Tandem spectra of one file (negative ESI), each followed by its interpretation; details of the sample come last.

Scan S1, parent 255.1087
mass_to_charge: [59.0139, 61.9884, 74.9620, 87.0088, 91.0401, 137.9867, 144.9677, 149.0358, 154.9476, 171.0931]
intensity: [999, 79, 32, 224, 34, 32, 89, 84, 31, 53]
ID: Ion formula probably C9H19O8-. This ion alone may not settle the call. The spectrum may be mixed. It comes off at 2.8 min. Energy setting: 77.
Peaks: 59.0139 C2H3O2-; 87.0088 C3H3O3-

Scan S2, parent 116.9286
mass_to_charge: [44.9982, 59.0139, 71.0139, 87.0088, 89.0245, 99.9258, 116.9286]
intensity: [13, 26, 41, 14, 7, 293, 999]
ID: Unknown. It comes off at 2.8 min. Energy setting: 77.

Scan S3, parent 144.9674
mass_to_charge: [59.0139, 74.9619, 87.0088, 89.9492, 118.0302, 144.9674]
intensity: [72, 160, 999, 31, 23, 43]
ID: Not annotated. It comes off at 2.9 min. Energy setting: 77.

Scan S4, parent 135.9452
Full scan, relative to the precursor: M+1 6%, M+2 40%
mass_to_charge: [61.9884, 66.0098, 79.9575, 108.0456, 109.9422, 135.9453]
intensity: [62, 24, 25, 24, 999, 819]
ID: Reads as inorganic or metal-containing ion. It comes off at 2.9 min. Energy setting: 77.

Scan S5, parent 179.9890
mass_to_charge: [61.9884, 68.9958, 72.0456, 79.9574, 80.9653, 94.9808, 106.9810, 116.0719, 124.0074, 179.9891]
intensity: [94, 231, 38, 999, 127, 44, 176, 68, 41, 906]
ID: Ranked ion formulas (unconfirmed): C4H7NO3PS-, score 0.48. The spectrum may be mixed. It comes off at 2.9 min. Energy setting: 77.

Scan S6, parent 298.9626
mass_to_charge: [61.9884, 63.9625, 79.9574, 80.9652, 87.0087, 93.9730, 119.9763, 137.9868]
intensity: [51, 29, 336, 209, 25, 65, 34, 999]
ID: Reads as inorganic or metal-containing ion. It comes off at 2.9 min. Energy setting: 77.

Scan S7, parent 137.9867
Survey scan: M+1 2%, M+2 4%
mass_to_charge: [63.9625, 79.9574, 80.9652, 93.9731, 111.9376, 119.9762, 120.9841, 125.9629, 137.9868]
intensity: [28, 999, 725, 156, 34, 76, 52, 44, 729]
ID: Tentatively 2-nitrosoethanesulfonic acid, O=NCCS(=O)(=O)O (C2H5NO4S, [M-H]-). Likely class: Organic sulfonic acids and derivatives. It comes off at 2.9 min. Energy setting: 77.
Structure candidates for C2H5NO4S [M-H]-, most likely first: 0.52 2-nitrosoethanesulfonic acid, O=NCCS(=O)(=O)O; 0.48 none of these
Peaks: 80.9652 HO3S- (C2H3NO lost); 119.9762 C2H2NO3S- (H2O lost); 137.9868 C2H4NO4S- (precursor)

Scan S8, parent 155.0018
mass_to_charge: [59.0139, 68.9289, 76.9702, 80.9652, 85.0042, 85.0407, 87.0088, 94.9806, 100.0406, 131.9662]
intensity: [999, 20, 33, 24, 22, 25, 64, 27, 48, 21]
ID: Tentatively Methanesulfonic acid, CS(=O)(=O)O (CH4O3S, [M+CH3COO]-). This ion alone may not settle the call. It comes off at 2.9 min. Energy setting: 77.
Peaks: 59.0139 C2H3O2- (CH4O3S lost); 87.0088 C3H3O3- (H4O2S lost)

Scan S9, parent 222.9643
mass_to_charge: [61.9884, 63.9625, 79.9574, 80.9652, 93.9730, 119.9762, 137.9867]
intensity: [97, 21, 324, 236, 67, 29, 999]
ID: Reads as inorganic or metal-containing ion. It comes off at 2.9 min. Energy setting: 77.

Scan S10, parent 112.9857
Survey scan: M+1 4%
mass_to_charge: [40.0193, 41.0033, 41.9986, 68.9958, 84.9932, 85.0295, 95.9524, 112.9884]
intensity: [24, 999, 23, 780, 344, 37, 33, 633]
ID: Precursor loses CO2 to 68.9958. By mass alone: 41.0033 C2HO-. It comes off at 2.9 min. Energy setting: 77.

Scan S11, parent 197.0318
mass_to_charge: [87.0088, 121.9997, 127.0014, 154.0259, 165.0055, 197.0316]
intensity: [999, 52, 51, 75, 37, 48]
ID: C6H5N4O4-; most likely C6H6N4O4 as [M-H]-. No structure assigned. The spectrum may be mixed. It comes off at 2.9 min. Energy setting: 77.
Peaks: 87.0088 C3H3O3-; 121.9997 C4N3O2- (C2H5NO2 lost); 154.0259 C5H4N3O3- (HNCO lost); 197.0316 C6H5N4O4- (precursor)

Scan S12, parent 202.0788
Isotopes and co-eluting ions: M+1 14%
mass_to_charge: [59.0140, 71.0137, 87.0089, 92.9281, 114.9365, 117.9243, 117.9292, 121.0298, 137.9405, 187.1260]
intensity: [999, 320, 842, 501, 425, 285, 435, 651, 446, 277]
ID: No confident match or formula. It comes off at 2.9 min. Energy setting: 77.

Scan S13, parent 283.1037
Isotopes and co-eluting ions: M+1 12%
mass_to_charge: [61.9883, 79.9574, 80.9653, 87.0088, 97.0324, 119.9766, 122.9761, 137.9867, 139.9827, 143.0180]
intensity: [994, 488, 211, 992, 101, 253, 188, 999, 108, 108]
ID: By mass alone: 87.0088 C3H3O3-. It comes off at 2.9 min. Energy setting: 77.

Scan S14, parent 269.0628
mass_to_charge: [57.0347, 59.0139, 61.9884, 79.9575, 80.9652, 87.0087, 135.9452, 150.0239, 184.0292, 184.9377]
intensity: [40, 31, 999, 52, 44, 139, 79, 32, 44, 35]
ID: Ranked ion formulas (unconfirmed): C7H13N2O9-, score 0.37; C8H17N2O4S2-, score 0.08. By mass alone: 87.0087 C3H3O3-. It comes off at 2.9 min. Energy setting: 77.

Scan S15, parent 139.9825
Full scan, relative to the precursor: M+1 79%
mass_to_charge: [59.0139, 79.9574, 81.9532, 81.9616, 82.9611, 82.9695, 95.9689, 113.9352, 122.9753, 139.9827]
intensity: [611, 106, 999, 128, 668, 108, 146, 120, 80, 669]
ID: Reads as inorganic or metal-containing ion. It comes off at 2.9 min. Energy setting: 77.

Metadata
Organism: Mus musculus
MS platform: Thermo orbitrap exploris 240
Study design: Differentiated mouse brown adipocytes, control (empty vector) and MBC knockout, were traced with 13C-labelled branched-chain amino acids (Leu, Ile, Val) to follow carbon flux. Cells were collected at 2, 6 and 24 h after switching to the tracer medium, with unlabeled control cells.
Run details: material: differentiated brown adipocytes; treatment: unlabeled BCAA; genotype: control (empty vector); chromatography: HILIC; ACQUITY UPLC BEH Amide (100 × 2.1mm, 1.7um)
Data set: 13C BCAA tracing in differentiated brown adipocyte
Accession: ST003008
